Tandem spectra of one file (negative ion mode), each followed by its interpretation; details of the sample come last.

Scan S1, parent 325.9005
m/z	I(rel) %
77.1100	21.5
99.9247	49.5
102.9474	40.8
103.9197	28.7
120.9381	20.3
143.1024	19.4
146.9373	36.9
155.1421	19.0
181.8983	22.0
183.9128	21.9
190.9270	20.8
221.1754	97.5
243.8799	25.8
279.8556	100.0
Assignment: Likely inorganic or metal-containing ion. Estimated probability 0.65. The spectrum may be mixed. Eluted at 118 s. Collision energy 40.

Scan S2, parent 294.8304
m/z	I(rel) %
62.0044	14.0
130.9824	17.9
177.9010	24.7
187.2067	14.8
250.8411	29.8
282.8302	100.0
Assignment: Likely inorganic or metal-containing ion. Estimated probability 0.80. The spectrum may be mixed. Eluted at 118 s. Collision energy 40.

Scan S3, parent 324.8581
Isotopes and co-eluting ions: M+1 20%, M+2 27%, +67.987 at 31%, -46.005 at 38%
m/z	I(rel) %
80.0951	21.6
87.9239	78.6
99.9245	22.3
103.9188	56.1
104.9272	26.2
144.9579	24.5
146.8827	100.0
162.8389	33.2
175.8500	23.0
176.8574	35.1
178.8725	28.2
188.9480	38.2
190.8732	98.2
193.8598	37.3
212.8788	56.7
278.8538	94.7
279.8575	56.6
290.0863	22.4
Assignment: Likely inorganic or metal-containing ion. Estimated probability 0.80. Eluted at 118 s. Collision energy 40.

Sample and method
Source: Edwardsiella tarda
Instrument: Agilent 6470A
Preparation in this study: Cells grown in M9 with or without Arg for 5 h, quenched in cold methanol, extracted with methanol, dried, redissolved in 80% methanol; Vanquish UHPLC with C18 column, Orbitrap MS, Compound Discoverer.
Treatment: control (no arginine)
Material: Bacterial cells
Strain: ATCC 15947
Medium: M9 minimal medium
Time: 5 h
Project: Impact of Exogenous Arginine Addition on the Bacterial Metabolome
Repository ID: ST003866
